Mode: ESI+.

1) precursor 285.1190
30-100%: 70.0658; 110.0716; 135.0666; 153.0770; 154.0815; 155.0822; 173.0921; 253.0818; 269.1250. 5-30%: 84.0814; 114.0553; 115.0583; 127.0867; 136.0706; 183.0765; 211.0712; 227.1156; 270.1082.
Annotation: C11H17N4O5+; most likely C11H16N4O5 as [M+H]+. No structure assigned. Retention 1.2 min.
Possible structures for C11H16N4O5 [M+H]+ (probability): coformycin, OCC1OC(n2cnc3c2NC=NCC3O)C(O)C1O: 0.24 | none of these: 0.76
Fragment ions: 70.0658 C4H8N+ | 84.0814 C5H10N+ | 110.0716 C5H8N3+ | 114.0553 C5H8NO2+ | 127.0867 C6H11N2O+ | 135.0666 C6H7N4+ | 153.0770 C6H9N4O+ | 155.0822 C7H11N2O2+ | 173.0921 C7H13N2O3+ | 183.0765 C8H11N2O3+ | 211.0712 C9H11N2O4+ loss of C2H6N2O

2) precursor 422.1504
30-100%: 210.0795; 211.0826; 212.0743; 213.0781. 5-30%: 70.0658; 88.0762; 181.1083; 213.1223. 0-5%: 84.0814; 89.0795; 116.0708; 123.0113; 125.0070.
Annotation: Fragments with one fitting formula: 88.0762 C4H10NO+, 70.0658 C4H8N+. No confident formula. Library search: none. Retention 1.3 min.

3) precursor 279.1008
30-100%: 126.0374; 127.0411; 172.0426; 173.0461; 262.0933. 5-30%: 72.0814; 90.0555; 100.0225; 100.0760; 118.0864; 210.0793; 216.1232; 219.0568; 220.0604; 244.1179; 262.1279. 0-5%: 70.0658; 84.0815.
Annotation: Fragments with one fitting formula: 118.0864 C5H12NO2+, 100.0760 C5H10NO+, 90.0555 C3H8NO2+, 72.0814 C4H10N+. No confident formula. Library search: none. Retention 1.3 min.

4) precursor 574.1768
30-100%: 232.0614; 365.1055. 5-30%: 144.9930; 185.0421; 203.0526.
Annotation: No confident formula. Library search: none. Retention 1.3 min.

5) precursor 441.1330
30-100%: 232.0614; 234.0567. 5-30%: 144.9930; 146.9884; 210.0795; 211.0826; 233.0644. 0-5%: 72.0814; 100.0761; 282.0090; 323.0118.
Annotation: Ion formula probably C14H30N2NaO8S2+. Class: Oxazinanes. Retention 1.4 min.
Fragment ions: 144.9930 C3H6NaO3S+ | 210.0795 C7H16NO4S+

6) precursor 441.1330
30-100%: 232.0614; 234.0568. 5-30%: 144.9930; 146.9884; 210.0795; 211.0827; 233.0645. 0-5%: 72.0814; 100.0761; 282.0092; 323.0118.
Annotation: Ion formula probably C14H30N2NaO8S2+. Class: Oxazinanes. Retention 1.4 min.
Fragment ions: 144.9930 C3H6NaO3S+ | 210.0795 C7H16NO4S+

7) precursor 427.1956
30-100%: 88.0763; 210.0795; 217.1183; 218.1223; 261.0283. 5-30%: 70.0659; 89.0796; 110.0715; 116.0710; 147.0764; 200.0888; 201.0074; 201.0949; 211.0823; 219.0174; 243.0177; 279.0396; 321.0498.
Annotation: Fragments with one fitting formula: 147.0764 C5H11N2O3+, 116.0710 C5H10NO2+, 110.0715 C5H8N3+, 88.0763 C4H10NO+. No confident formula. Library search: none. Retention 1.4 min.

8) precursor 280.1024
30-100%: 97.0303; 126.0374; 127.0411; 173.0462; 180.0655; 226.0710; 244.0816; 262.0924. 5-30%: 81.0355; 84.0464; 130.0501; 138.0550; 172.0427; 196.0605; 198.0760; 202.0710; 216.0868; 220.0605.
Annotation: Mass differences fit H2O to 262.0924, 2 H2O to 244.0816, 3 H2O to 226.0710, CH2O2 + H2O to 216.0868. Fragments with one fitting formula: 130.0501 C5H8NO3+. No confident formula. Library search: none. Retention 1.4 min.

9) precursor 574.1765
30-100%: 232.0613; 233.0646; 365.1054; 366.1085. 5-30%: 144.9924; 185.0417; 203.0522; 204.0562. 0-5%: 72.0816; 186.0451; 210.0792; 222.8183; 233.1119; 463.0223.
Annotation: No confident formula. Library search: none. Retention 1.5 min.

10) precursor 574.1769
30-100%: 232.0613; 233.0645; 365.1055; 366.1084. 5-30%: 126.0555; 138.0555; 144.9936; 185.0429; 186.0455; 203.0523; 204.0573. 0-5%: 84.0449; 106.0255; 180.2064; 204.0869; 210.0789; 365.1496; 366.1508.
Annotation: Fragments with one fitting formula: 138.0555 C7H8NO2+, 126.0555 C6H8NO2+. No confident formula. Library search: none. Retention 1.5 min.

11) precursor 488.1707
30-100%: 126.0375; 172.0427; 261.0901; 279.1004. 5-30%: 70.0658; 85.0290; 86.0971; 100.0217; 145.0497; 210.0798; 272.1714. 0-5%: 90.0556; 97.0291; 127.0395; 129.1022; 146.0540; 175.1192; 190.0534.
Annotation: Fragments with one fitting formula: 145.0497 C6H9O4+, 86.0971 C5H12N+, 85.0290 C4H5O2+, 70.0658 C4H8N+. No confident formula. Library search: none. Retention 1.6 min.

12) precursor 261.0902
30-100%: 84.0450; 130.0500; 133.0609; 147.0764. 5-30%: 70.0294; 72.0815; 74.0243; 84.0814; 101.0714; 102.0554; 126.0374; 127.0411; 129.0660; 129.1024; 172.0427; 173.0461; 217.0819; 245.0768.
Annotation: Ion formula probably C10H17N2O4S+. A better scan would help confirm this. Retention 1.6 min.
Fragment ions: 70.0294 C3H4NO+ | 72.0815 C4H10N+ | 74.0243 C2H4NO2+ | 84.0450 C4H6NO+ | 84.0814 C5H10N+ | 101.0714 C4H9N2O+ | 102.0554 C4H8NO2+ | 126.0374 C6H8NS+ | 127.0411 C9H5N+• | 129.0660 C5H9N2O2+ | 129.1024 C6H13N2O+ | 130.0500 C5H8NO3+ | 133.0609 C4H9N2O3+ | 147.0764 C5H11N2O3+ | 172.0427 C7H10NO2S+ loss of C3H7NO2

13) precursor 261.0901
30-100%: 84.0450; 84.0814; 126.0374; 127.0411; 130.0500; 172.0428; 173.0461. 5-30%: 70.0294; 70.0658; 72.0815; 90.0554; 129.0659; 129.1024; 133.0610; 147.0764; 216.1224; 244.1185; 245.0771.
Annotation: Ion formula probably C10H17N2O4S+. The call may need more than this one scan. Retention 1.7 min.
Possible structures for C10H16N2O4S [M+H]+ (probability): PyroGlu-Met, CSCCC(NC(=O)C1CCC(=O)N1)C(=O)O: 0.17 | none of these: 0.83
Fragment ions: 70.0294 C3H4NO+ | 70.0658 C4H8N+ | 72.0815 C4H10N+ | 84.0450 C4H6NO+ | 84.0814 C5H10N+ | 90.0554 C3H8NO2+ | 126.0374 C6H8NS+ | 127.0411 C9H5N+• | 129.0659 C5H9N2O2+ | 129.1024 C6H13N2O+ | 130.0500 C5H8NO3+ | 133.0610 C4H9N2O3+ | 147.0764 C5H11N2O3+ | 172.0428 C7H10NO2S+ loss of C3H7NO2

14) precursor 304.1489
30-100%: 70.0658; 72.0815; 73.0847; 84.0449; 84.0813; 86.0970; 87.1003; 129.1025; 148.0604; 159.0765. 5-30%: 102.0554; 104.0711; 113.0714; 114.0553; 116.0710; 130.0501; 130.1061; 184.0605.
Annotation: Ion formula probably C12H22N3O6+. A better scan would help confirm this. Retention 1.8 min.
Fragment ions: 70.0658 C4H8N+ | 72.0815 C4H10N+ | 84.0449 C4H6NO+ | 84.0813 C5H10N+ | 86.0970 C5H12N+ | 102.0554 C4H8NO2+ | 104.0711 C4H10NO2+ | 113.0714 C5H9N2O+ | 114.0553 C5H8NO2+ | 116.0710 C5H10NO2+ | 129.1025 C6H13N2O+ | 130.0501 C5H8NO3+ | 148.0604 C5H10NO4+ | 159.0765 C6H11N2O3+ | 184.0605 C8H10NO4+

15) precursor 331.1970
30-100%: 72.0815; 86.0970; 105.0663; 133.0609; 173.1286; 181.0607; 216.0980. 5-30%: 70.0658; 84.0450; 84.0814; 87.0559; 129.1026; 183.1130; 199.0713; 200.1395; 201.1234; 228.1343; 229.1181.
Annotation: Fragments with one fitting formula: 173.1286 C8H17N2O2+, 129.1026 C6H13N2O+, 105.0663 C3H9N2O2+, 87.0559 C3H7N2O+, 86.0970 C5H12N+, 84.0814 C5H10N+, 84.0450 C4H6NO+, 72.0815 C4H10N+, 70.0658 C4H8N+. Ranked ion formulas (unconfirmed): C14H27N4O5+ 0.32. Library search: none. Retention 1.8 min.

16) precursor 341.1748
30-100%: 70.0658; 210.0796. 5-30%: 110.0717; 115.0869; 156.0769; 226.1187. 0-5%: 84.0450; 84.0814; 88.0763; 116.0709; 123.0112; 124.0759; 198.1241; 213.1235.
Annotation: Fragments with one fitting formula: 156.0769 C6H10N3O2+, 115.0869 C5H11N2O+, 110.0717 C5H8N3+, 70.0658 C4H8N+. No confident formula. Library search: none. Retention 1.9 min.

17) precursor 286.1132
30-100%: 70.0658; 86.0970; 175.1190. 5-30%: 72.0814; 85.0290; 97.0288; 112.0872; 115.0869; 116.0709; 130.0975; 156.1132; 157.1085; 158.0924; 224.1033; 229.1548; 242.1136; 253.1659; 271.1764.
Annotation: The ion is C9H20NO9+. Another ion of the same compound would help confirm this. Retention 2.0 min.
Fragment ions: 85.0290 C4H5O2+ | 97.0288 C5H5O2+

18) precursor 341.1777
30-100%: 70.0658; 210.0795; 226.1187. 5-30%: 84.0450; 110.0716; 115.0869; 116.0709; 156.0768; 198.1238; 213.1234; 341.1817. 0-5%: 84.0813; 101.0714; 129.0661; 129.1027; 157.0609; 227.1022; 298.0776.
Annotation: Fragments with one fitting formula: 156.0768 C6H10N3O2+, 116.0709 C5H10NO2+, 115.0869 C5H11N2O+, 110.0716 C5H8N3+, 84.0450 C4H6NO+, 70.0658 C4H8N+. No confident formula. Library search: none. Retention 2.0 min.

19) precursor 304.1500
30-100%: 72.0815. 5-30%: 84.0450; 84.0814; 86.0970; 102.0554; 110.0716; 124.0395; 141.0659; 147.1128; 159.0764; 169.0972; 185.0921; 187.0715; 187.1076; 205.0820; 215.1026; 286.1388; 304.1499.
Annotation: C12H22N3O6+; most likely C12H21N3O6 as [M+H]+. No structure assigned. Class: Polypeptides. Retention 2.0 min.
Possible structures for C12H21N3O6 [M+H]+ (probability): Val-Asp-Ala, CC(NC(=O)C(CC(=O)O)NC(=O)C(N)C(C)C)C(=O)O: 0.30 | none of these: 0.70
Fragment ions: 72.0815 C4H10N+ | 84.0450 C4H6NO+ | 84.0814 C5H10N+ | 86.0970 C5H12N+ | 102.0554 C4H8NO2+ | 110.0716 C5H8N3+ | 124.0395 C6H6NO2+ | 141.0659 C6H9N2O2+ | 147.1128 C6H15N2O2+ | 159.0764 C6H11N2O3+ | 169.0972 C8H13N2O2+ | 185.0921 C8H13N2O3+ | 187.0715 C7H11N2O4+ | 187.1076 C8H15N2O3+ | 205.0820 C7H13N2O5+ loss of C5H9NO | 215.1026 C9H15N2O4+ loss of C3H7NO2 | 304.1499 C12H22N3O6+ precursor

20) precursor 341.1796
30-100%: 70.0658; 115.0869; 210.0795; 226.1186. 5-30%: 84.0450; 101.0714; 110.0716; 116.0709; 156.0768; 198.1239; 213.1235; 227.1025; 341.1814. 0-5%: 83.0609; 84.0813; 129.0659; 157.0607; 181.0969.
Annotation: Fragments with one fitting formula: 156.0768 C6H10N3O2+, 116.0709 C5H10NO2+, 115.0869 C5H11N2O+, 110.0716 C5H8N3+, 101.0714 C4H9N2O+, 84.0450 C4H6NO+, 70.0658 C4H8N+. No confident formula. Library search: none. Retention 2.0 min.

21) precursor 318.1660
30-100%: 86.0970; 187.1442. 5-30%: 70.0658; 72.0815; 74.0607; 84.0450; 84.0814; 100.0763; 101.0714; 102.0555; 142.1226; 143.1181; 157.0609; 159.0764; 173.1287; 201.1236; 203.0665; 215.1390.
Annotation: C13H24N3O6+; most likely C13H23N3O6 as [M+H]+. No structure assigned. Retention 2.1 min.
Fragment ions: 70.0658 C4H8N+ | 72.0815 C4H10N+ | 74.0607 C3H8NO+ | 84.0450 C4H6NO+ | 84.0814 C5H10N+ | 86.0970 C5H12N+ | 100.0763 C5H10NO+ | 101.0714 C4H9N2O+ | 102.0555 C4H8NO2+ | 142.1226 C8H16NO+ | 143.1181 C7H15N2O+ | 157.0609 C6H9N2O3+ | 159.0764 C6H11N2O3+ | 173.1287 C8H17N2O2+ | 187.1442 C9H19N2O2+ | 201.1236 C9H17N2O3+ | 203.0665 C7H11N2O5+ | 215.1390 C10H19N2O3+

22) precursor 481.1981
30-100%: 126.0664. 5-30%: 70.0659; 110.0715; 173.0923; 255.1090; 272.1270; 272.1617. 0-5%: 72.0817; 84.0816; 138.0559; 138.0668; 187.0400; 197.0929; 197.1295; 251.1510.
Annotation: Fragments with one fitting formula: 173.0923 C7H13N2O3+, 126.0664 C5H8N3O+, 110.0715 C5H8N3+, 70.0659 C4H8N+. No confident formula. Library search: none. Retention 2.1 min.

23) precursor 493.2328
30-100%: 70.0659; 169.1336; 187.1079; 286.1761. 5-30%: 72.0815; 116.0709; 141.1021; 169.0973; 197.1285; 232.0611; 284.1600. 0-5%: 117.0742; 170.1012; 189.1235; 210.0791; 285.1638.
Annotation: Fragments with one fitting formula: 169.1336 C9H17N2O+, 169.0973 C8H13N2O2+, 141.1021 C7H13N2O+, 116.0709 C5H10NO2+, 72.0815 C4H10N+, 70.0659 C4H8N+. Ranked ion formulas (unconfirmed): C20H37N4O8S+ 0.12. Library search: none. Retention 2.1 min.

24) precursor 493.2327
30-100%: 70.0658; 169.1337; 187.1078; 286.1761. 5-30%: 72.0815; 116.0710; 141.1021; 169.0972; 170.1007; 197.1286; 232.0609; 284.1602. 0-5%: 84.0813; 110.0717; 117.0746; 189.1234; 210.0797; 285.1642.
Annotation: Fragments with one fitting formula: 169.1337 C9H17N2O+, 169.0972 C8H13N2O2+, 141.1021 C7H13N2O+, 116.0710 C5H10NO2+, 72.0815 C4H10N+, 70.0658 C4H8N+. Ranked ion formulas (unconfirmed): C20H37N4O8S+ 0.12. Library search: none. Retention 2.2 min.

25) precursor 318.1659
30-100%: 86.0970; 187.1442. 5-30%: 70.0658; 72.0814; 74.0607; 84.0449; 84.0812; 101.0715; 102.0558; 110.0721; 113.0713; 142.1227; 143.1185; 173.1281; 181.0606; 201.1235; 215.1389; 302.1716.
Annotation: C13H24N3O6+; most likely C13H23N3O6 as [M+H]+. No structure assigned. Retention 2.3 min.
Fragment ions: 70.0658 C4H8N+ | 72.0814 C4H10N+ | 74.0607 C3H8NO+ | 84.0449 C4H6NO+ | 84.0812 C5H10N+ | 86.0970 C5H12N+ | 101.0715 C4H9N2O+ | 102.0558 C4H8NO2+ | 110.0721 C5H8N3+ | 113.0713 C5H9N2O+ | 142.1227 C8H16NO+ | 143.1185 C7H15N2O+ | 173.1281 C8H17N2O2+ | 187.1442 C9H19N2O2+ | 201.1235 C9H17N2O3+ | 215.1389 C10H19N2O3+

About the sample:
Source: Streptomyces clavuligerus
Acquired on: Q Exactive
Sample metadata: genotype: nocE overexpression; extract: methanol
Dataset: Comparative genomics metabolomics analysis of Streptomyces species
